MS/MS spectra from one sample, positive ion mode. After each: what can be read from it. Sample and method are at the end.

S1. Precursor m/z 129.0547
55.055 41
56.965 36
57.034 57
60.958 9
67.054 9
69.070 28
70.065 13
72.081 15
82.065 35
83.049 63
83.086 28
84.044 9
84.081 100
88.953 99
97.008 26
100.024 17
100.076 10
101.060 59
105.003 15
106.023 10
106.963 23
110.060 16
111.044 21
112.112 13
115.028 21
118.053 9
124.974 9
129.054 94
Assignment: Losses from the precursor: H2O to 111.044, CO to 101.060, CH2O2 to 83.049, C2H2O3 to 55.055. Low-mass fragments fit 101.060 C5H9O2+, 84.044 C4H6NO+, 83.049 C5H7O+, 69.070 C5H9+, 67.054 C5H7+, 57.034 C3H5O+, 55.055 C4H7+. No formula scored well. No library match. It comes off at 1.8 min.

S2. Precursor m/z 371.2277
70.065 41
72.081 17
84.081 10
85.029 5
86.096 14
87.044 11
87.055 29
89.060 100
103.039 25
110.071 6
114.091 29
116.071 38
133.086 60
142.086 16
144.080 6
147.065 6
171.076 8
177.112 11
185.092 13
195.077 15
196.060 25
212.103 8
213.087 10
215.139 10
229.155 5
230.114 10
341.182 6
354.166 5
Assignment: Low-mass fragments fit 171.076 C7H11N2O3+, 144.080 C10H10N+, 142.086 C7H12NO2+, 116.071 C5H10NO2+, 114.091 C6H12NO+, 103.039 C4H7O3+, 89.060 C4H9O2+, 87.055 C3H7N2O+, 87.044 C4H7O2+, 86.096 C5H12N+, 85.029 C4H5O2+, 84.081 C5H10N+, 72.081 C4H10N+, 70.065 C4H8N+. Often a marker: 89.060 (polyethylene glycol unit), 70.065 (proline immonium); isomers are possible. Formula candidates: C17H31N4O5+, score 0.17. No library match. It comes off at 1.8 min.

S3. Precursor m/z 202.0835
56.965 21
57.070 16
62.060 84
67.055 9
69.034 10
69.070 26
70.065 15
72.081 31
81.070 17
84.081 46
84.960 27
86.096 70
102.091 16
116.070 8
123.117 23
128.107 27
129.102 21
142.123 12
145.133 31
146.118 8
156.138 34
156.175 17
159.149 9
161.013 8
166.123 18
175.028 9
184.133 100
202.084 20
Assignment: Ion formula C10H13NNaO2+; adduct and structure open. This ion alone may not settle the call. It comes off at 1.7 min.

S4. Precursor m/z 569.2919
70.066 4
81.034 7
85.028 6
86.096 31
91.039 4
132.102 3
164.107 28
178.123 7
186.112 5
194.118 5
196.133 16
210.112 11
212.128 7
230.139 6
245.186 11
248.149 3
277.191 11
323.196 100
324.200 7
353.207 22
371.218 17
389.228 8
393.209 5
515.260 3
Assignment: Losses from the precursor: C12H20O10 to 245.186. Low-mass fragments fit 164.107 C10H14NO+, 86.096 C5H12N+, 85.028 C4H5O2+, 81.034 C5H5O+. Often a marker: 86.096 (leucine or isoleucine immonium); isomers are possible. No formula scored well. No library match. It comes off at 1.8 min.

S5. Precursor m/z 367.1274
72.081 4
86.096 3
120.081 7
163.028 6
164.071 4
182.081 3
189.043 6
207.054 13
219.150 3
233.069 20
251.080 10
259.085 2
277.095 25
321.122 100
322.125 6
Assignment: Losses from the precursor: CH2O2 to 321.122. Low-mass fragments fit 120.081 C8H10N+. Formula candidates: C12H23N4O7S+, score 0.25. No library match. It comes off at 1.7 min.

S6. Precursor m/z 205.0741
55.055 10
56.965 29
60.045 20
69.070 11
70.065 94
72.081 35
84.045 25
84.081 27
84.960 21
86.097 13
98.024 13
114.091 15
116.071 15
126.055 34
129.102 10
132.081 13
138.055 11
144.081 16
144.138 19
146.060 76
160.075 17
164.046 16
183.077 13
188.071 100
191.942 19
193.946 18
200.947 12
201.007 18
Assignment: Low-mass fragments fit 144.081 C10H10N+, 138.055 C7H8NO2+, 132.081 C9H10N+, 126.055 C6H8NO2+, 116.071 C5H10NO2+, 114.091 C6H12NO+, 98.024 C4H4NO2+, 86.097 C5H12N+, 84.081 C5H10N+, 84.045 C4H6NO+, 72.081 C4H10N+, 70.065 C4H8N+, 69.070 C5H9+, 60.045 C2H6NO+, 55.055 C4H7+. Often a marker: 84.081 (lysine or pipecolate immonium), 84.045 (glutamate or glutamine fragment), 70.065 (proline immonium); isomers are possible. No formula scored well. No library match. It comes off at 1.8 min.

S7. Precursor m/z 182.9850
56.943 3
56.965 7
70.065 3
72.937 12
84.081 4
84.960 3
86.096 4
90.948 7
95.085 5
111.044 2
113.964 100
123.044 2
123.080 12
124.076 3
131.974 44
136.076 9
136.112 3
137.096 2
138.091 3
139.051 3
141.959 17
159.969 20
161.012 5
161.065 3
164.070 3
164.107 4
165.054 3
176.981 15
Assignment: Likely inorganic or metal-containing ion. It comes off at 1.8 min.

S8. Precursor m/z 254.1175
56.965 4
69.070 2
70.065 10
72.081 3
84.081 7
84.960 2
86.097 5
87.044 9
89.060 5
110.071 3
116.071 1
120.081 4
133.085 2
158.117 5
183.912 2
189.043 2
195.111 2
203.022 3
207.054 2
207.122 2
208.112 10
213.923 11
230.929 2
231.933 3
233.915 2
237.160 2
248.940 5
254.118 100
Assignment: Losses from the precursor: CH2O2 to 208.112. Low-mass fragments fit 120.081 C8H10N+, 116.071 C5H10NO2+, 110.071 C5H8N3+, 89.060 C4H9O2+, 87.044 C4H7O2+, 86.097 C5H12N+, 84.081 C5H10N+, 72.081 C4H10N+, 70.065 C4H8N+, 69.070 C5H9+. Often a marker: 120.081 (phenylalanine immonium), 110.071 (histidine immonium), 89.060 (polyethylene glycol unit); isomers are possible. No formula scored well. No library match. It comes off at 1.7 min.

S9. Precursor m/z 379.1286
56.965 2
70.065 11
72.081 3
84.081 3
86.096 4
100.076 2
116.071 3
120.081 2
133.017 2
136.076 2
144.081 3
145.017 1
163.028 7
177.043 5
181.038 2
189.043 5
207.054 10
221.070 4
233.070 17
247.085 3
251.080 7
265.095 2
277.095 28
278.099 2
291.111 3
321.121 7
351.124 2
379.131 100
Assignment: Likely metal adduct ion. It comes off at 1.8 min.

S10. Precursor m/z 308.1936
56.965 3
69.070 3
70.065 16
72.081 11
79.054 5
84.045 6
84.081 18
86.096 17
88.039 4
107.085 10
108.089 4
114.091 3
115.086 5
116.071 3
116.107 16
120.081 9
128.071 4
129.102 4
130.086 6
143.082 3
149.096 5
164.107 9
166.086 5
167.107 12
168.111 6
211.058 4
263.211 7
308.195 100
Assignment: Ion C14H27N3NaO3+, likely [M+Na]+ of C14H27N3O3; structure open. This ion alone may not settle the call. It comes off at 1.7 min.
Peak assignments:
69.070 C5H9+
70.065 C4H8N+
72.081 C4H10N+
79.054 C6H7+
84.045 C4H6NO+
84.081 C5H10N+
86.096 C5H12N+
88.039 C3H6NO2+
107.085 C8H11+
114.091 C6H12NO+ (loss of C8H15N2NaO2)
115.086 C5H11N2O+ (loss of C9H16NNaO2)
116.071 C5H10NO2+ (loss of C9H17N2NaO)
116.107 C6H14NO+ (loss of C8H13N2NaO2)
120.081 C8H10N+ (loss of C6H17N2NaO3)
128.071 C6H10NO2+ (loss of C8H17N2NaO)
129.102 C6H13N2O+ (loss of C8H14NNaO2)
130.086 C6H12NO2+ (loss of C8H15N2NaO)
143.082 C6H11N2O2+ (loss of C8H16NNaO)
149.096 C10H13O+ (loss of C4H14N3NaO2)
164.107 C10H14NO+ (loss of C4H13N2NaO2)
166.086 C9H12NO2+ (loss of C5H15N2NaO)
167.107 C10H15O2+ (loss of C4H12N3NaO)
308.195 C14H27N3NaO3+ precursor

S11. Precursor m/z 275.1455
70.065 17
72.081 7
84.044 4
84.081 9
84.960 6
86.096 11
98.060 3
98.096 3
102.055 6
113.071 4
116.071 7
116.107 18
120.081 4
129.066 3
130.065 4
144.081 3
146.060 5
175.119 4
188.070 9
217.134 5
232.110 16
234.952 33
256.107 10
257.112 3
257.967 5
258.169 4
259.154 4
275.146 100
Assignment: Low-mass fragments fit 98.096 C6H12N+, 72.081 C4H10N+, 70.065 C4H8N+. Often a marker: 70.065 (proline immonium); isomers are possible. No formula scored well. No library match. It comes off at 1.7 min.

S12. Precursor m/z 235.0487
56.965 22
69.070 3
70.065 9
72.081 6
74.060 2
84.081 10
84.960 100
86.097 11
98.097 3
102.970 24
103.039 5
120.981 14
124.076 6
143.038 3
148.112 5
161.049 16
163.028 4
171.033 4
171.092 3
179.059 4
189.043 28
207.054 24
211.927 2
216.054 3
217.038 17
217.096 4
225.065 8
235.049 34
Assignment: Likely calcium adduct ion: CaC7H15O6+. It comes off at 1.7 min.

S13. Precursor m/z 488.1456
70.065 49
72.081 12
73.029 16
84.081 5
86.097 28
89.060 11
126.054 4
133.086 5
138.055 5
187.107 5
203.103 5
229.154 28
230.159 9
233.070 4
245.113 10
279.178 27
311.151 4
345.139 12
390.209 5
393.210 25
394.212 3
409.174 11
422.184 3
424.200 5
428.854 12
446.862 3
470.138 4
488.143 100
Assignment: Low-mass fragments fit 89.060 C4H9O2+, 86.097 C5H12N+, 84.081 C5H10N+, 73.029 C3H5O2+, 72.081 C4H10N+, 70.065 C4H8N+. Often a marker: 89.060 (polyethylene glycol unit), 86.097 (leucine or isoleucine immonium), 70.065 (proline immonium); isomers are possible. No formula scored well. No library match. It comes off at 1.8 min.

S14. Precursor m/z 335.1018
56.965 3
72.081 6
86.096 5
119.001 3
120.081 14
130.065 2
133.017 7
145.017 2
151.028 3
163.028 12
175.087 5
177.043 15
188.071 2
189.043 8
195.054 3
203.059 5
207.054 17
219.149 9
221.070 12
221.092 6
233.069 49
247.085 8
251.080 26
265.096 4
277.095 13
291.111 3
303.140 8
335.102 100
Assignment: Likely metal adduct ion. It comes off at 1.7 min.

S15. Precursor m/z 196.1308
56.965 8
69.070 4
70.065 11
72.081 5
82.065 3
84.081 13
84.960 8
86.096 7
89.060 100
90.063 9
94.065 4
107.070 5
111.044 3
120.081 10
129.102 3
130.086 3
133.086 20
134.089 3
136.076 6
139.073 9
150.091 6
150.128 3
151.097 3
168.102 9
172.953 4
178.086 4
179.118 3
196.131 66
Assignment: Low-mass fragments fit 150.091 C9H12NO+, 136.076 C8H10NO+, 120.081 C8H10N+, 107.070 C4H11O3+, 89.060 C4H9O2+, 86.096 C5H12N+, 84.081 C5H10N+, 70.065 C4H8N+. Often a marker: 89.060 (polyethylene glycol unit); isomers are possible. No formula scored well. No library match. It comes off at 1.7 min.

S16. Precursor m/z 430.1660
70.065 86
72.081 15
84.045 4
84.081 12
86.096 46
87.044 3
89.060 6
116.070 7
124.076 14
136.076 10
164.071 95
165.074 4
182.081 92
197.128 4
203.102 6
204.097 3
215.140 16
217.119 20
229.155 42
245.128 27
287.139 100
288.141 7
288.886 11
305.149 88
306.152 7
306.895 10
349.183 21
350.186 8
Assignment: Low-mass fragments fit 136.076 C8H10NO+, 124.076 C7H10NO+, 116.070 C5H10NO2+, 89.060 C4H9O2+, 86.096 C5H12N+, 84.081 C5H10N+, 72.081 C4H10N+, 70.065 C4H8N+. Often a marker: 86.096 (leucine or isoleucine immonium), 70.065 (proline immonium); isomers are possible. No formula scored well. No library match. It comes off at 1.8 min.

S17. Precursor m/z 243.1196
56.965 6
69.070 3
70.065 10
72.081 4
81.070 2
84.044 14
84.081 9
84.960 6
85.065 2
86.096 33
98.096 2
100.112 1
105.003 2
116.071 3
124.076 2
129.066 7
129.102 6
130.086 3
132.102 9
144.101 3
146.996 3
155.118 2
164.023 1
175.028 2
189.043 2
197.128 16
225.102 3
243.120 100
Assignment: Low-mass fragments fit 124.076 C7H10NO+, 98.096 C6H12N+, 85.065 C5H9O+, 81.070 C6H9+, 69.070 C5H9+. No formula scored well. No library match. It comes off at 1.6 min.

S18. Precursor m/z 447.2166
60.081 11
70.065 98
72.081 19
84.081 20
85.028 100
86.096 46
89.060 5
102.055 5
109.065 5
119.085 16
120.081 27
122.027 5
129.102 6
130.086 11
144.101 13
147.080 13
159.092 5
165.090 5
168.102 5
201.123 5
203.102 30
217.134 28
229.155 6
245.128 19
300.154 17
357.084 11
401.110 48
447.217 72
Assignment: Low-mass fragments fit 120.081 C8H10N+, 119.085 C9H11+, 102.055 C4H8NO2+, 86.096 C5H12N+, 85.028 C4H5O2+, 84.081 C5H10N+, 72.081 C4H10N+, 70.065 C4H8N+, 60.081 C3H10N+. Often a marker: 120.081 (phenylalanine immonium), 86.096 (leucine or isoleucine immonium), 85.028 (the acylcarnitine marker); isomers are possible. No formula scored well. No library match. It comes off at 1.8 min.

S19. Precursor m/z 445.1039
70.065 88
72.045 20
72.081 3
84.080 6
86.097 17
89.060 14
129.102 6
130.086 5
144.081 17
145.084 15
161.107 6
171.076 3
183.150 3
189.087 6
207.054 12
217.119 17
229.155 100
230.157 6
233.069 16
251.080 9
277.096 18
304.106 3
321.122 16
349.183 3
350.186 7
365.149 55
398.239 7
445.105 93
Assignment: Losses from the precursor: SO3 to 365.149. Low-mass fragments fit 161.107 C10H13N2+, 144.081 C10H10N+, 89.060 C4H9O2+, 86.097 C5H12N+, 84.080 C5H10N+, 72.045 C3H6NO+, 70.065 C4H8N+. Often a marker: 86.097 (leucine or isoleucine immonium), 70.065 (proline immonium); isomers are possible. Formula candidates: C19H22N2NaO7S+, score 0.14. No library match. It comes off at 1.7 min.

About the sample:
Organism: Homo sapiens
MS platform: Q Exactive
Study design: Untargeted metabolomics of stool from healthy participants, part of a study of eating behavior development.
Extract: ethanol-water (9:1)
Method: C18 RP-UHPLC, Q Exactive, positive mode
Material: stool
Clinical group: healthy
Dataset: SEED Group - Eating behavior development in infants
